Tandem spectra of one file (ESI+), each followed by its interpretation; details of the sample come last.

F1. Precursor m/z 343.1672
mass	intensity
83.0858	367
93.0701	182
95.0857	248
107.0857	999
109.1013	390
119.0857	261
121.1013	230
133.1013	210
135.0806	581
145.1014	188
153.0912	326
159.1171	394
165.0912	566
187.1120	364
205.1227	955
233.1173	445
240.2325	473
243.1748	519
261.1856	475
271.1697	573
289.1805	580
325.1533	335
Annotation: Ranked ion formulas (unconfirmed): C17H28O5P+ (79% of fragment height). Under C17H28O5P+: main product ions: 261.1856 C17H25O2+, 243.1748 C17H23O+, 205.1227 C13H17O2+, 187.1120 C13H15O+, 165.0912 C10H13O2+, 159.1171 C12H15+, 153.0912 C9H13O2+, 145.1014 C11H13+, 135.0806 C9H11O+, 133.1013 C10H13+, 121.1013 C9H13+, 119.0857 C9H11+, 109.1013 C8H13+, 107.0857 C8H11+, 95.0857 C7H11+, 93.0701 C7H9+, 83.0858 C6H11+. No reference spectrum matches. Observed at 8.6 min.

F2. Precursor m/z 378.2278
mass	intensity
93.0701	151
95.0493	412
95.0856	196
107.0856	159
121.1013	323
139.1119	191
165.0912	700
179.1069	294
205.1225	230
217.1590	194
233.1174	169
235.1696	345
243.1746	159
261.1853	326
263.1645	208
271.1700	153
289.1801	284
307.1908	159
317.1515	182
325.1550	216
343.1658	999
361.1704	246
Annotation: Composition C21H32NO5+; not identified further. Observed at 8.7 min.
Annotated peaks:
  307.1908 = C18H27O4+ (C3H5NO lost)
  289.1801 = C18H25O3+ (C3H7NO2 lost)
  271.1700 = C18H23O2+
  263.1645 = C16H23O3+
  261.1853 = C17H25O2+
  243.1746 = C17H23O+
  235.1696 = C15H23O2+
  233.1174 = C14H17O3+
  217.1590 = C15H21O+
  205.1225 = C13H17O2+
  179.1069 = C11H15O2+
  165.0912 = C10H13O2+
  139.1119 = C9H15O+
  121.1013 = C9H13+
  107.0856 = C8H11+
  95.0856 = C7H11+
  95.0493 = C6H7O+
  93.0701 = C7H9+

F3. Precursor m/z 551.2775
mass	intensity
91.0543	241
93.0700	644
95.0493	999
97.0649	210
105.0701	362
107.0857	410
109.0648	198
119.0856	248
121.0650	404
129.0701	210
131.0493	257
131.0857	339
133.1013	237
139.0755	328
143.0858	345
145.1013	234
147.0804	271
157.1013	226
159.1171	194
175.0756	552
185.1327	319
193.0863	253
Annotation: Low-mass fragments fit 159.1171 C12H15+, 157.1013 C12H13+, 145.1013 C11H13+, 143.0858 C11H11+, 139.0755 C8H11O2+, 133.1013 C10H13+, 131.0857 C10H11+, 129.0701 C10H9+, 121.0650 C8H9O+, 119.0856 C9H11+, 109.0648 C7H9O+, 107.0857 C8H11+, 105.0701 C8H9+, 97.0649 C6H9O+, 95.0493 C6H7O+, 93.0700 C7H9+, 91.0543 C7H7+. Ranked ion formulas (unconfirmed): C29H44O8P+ (100% of fragment height). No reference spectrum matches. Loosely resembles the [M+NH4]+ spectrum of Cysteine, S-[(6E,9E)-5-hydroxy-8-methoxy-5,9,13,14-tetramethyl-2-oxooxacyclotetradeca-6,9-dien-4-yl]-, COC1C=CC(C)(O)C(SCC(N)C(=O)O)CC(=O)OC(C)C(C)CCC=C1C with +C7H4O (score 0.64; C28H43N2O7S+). Observed at 8.7 min.

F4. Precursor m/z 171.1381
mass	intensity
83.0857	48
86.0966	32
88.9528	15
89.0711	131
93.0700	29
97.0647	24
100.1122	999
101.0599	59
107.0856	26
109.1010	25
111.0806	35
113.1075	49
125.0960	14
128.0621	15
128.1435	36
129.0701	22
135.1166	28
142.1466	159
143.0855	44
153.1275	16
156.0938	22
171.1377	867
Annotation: Likely formula C10H18O2 ([M+H]+, ion C10H19O2+). Some main peaks are unassigned, so the spectrum may be mixed. Observed at 8.7 min.

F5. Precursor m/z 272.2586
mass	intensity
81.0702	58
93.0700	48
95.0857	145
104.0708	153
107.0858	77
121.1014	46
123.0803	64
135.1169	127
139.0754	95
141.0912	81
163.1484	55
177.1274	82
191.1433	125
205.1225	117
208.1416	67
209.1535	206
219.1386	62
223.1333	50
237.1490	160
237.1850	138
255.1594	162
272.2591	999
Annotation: Best ion formula, uncertain: C16H34NO2+. Observed at 8.8 min.

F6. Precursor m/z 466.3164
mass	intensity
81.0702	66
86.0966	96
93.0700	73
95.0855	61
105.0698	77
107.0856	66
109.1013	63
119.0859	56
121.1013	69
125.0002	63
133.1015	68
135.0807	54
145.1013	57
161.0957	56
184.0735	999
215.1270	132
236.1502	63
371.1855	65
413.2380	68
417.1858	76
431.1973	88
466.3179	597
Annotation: Ranked ion formulas (unconfirmed): C26H44NO6+ (68% of fragment height). Under C26H44NO6+: assigned ions: 236.1502 C10H22NO5+, 161.0957 C11H13O+, 145.1013 C11H13+, 135.0807 C9H11O+, 133.1015 C10H13+, 121.1013 C9H13+, 119.0859 C9H11+, 109.1013 C8H13+, 107.0856 C8H11+, 105.0698 C8H9+, 95.0855 C7H11+, 93.0700 C7H9+, 86.0966 C5H12N+, 81.0702 C6H9+. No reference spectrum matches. Observed at 8.8 min.

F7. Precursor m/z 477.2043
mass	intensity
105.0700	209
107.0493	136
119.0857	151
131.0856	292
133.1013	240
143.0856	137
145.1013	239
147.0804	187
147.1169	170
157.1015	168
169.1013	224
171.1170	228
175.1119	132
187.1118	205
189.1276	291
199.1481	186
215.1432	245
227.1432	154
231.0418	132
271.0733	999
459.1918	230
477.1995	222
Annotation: Ranked ion formulas (unconfirmed): C25H34O7P+ (95% of fragment height). If right, neutral C25H33O7P, [M+H]+. Under C25H34O7P+: assigned ions: 271.0733 C12H16O5P+, 231.0418 C9H12O5P+, 227.1432 C16H19O+, 215.1432 C15H19O+, 199.1481 C15H19+, 189.1276 C13H17O+, 187.1118 C13H15O+, 175.1119 C12H15O+, 171.1170 C13H15+, 169.1013 C13H13+, 157.1015 C12H13+, 147.1169 C11H15+, 147.0804 C10H11O+, 145.1013 C11H13+, 143.0856 C11H11+, 133.1013 C10H13+, 131.0856 C10H11+, 119.0857 C9H11+, 107.0493 C7H7O+, 105.0700 C8H9+. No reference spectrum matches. Observed at 8.8 min.

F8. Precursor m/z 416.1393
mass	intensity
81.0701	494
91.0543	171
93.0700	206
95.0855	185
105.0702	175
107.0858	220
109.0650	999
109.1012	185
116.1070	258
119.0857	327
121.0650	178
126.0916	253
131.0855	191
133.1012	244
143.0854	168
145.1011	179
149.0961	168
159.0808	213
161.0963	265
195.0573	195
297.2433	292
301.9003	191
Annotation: Likely formula C20H27Cl2NO4 ([M+H]+, ion C20H28Cl2NO4+). This scan alone may not settle the call. Observed at 8.8 min.
Annotated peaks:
  195.0573 = C11H12ClO+
  161.0963 = C11H13O+
  159.0808 = C11H11O+
  149.0961 = C10H13O+
  145.1011 = C11H13+
  143.0854 = C11H11+
  133.1012 = C10H13+
  131.0855 = C10H11+
  126.0916 = C7H12NO+
  121.0650 = C8H9O+
  119.0857 = C9H11+
  116.1070 = C6H14NO+
  109.1012 = C8H13+
  109.0650 = C7H9O+
  107.0858 = C8H11+
  105.0702 = C8H9+
  95.0855 = C7H11+
  93.0700 = C7H9+
  91.0543 = C7H7+
  81.0701 = C6H9+

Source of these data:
Source given for the study: Ocean Environmental Samples
Mass spectrometer: Q Exactive
Sample metadata: method: Q Exactive
Data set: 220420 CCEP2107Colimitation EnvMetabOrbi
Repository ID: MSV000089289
